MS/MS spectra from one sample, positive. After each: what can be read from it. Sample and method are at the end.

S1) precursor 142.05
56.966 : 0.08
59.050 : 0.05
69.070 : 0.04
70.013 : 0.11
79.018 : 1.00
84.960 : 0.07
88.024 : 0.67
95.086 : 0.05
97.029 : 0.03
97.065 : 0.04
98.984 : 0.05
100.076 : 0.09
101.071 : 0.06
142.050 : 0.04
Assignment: Small ions: 79.018 C5H3O+. Formula: undetermined. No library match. RT = 9.6 min

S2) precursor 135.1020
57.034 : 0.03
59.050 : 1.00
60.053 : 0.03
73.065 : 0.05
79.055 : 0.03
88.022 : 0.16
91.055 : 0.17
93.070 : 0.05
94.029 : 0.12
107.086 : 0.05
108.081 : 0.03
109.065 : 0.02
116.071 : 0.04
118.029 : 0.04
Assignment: Small ions: 73.065 C4H9O+, 59.050 C3H7O+. Formula: undetermined. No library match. RT = 9.6 min

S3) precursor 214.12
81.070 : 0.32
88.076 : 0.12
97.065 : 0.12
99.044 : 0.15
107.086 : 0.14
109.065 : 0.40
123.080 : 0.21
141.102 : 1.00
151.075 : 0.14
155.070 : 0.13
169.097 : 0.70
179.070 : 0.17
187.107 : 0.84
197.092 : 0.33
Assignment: Small ions: 109.065 C7H9O+, 107.086 C8H11+, 99.044 C5H7O2+, 97.065 C6H9O+, 88.076 C4H10NO+, 81.070 C6H9+. Formula: undetermined. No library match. RT = 9.6 min

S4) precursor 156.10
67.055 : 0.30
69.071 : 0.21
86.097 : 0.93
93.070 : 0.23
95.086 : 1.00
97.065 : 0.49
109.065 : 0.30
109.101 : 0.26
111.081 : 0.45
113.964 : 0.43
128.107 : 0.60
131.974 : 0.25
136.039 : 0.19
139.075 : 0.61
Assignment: Small ions: 109.065 C7H9O+, 86.097 C5H12N+. Commonly read as 86.097 (leucine or isoleucine immonium), though other structures fit. Formula: undetermined. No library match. RT = 9.6 min

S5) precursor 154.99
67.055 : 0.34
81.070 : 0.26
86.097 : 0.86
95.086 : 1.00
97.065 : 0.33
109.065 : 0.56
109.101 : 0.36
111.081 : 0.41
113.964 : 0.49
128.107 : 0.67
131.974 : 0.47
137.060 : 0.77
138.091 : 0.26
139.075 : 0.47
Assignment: Probably not a sample metabolite as such: iron adduct ion, FeC4H7N2O+. This scan alone may not settle the call. (p = 0.93). RT = 9.6 min

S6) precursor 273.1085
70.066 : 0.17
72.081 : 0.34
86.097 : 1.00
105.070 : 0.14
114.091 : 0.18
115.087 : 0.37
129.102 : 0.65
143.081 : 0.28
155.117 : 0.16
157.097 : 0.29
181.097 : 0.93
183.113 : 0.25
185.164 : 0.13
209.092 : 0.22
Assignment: Small ions: 143.081 C6H11N2O2+, 115.087 C5H11N2O+, 114.091 C6H12NO+, 105.070 C8H9+, 86.097 C5H12N+, 72.081 C4H10N+, 70.066 C4H8N+. Commonly read as 86.097 (leucine or isoleucine immonium), 70.066 (proline immonium), though other structures fit. Formula: undetermined. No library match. RT = 9.6 min

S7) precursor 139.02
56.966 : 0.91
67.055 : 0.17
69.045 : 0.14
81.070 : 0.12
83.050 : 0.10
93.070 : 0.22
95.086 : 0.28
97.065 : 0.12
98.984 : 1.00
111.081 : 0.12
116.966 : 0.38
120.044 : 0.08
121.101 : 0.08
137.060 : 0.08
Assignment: Small ions: 67.055 C5H7+. Formula: undetermined. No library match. RT = 9.6 min

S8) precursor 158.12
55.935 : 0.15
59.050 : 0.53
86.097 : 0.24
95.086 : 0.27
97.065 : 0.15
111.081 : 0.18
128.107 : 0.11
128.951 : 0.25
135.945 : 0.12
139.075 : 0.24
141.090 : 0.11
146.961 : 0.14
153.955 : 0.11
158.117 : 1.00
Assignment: Small ions: 86.097 C5H12N+, 59.050 C3H7O+. Commonly read as 86.097 (leucine or isoleucine immonium), though other structures fit. Formula: undetermined. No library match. RT = 9.6 min

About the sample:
Organism: Nostoc punctiforme
Instrument: Q Exactive
Preparation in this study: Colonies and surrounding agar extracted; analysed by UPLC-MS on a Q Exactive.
Sample metadata: genotype: wild type; extract: colony and surrounding agar; medium: BG110 agar (no nitrogen); strain: ATCC 29133 (PCC 73102)
Title: Nostoc punctiforme ATCC 29133
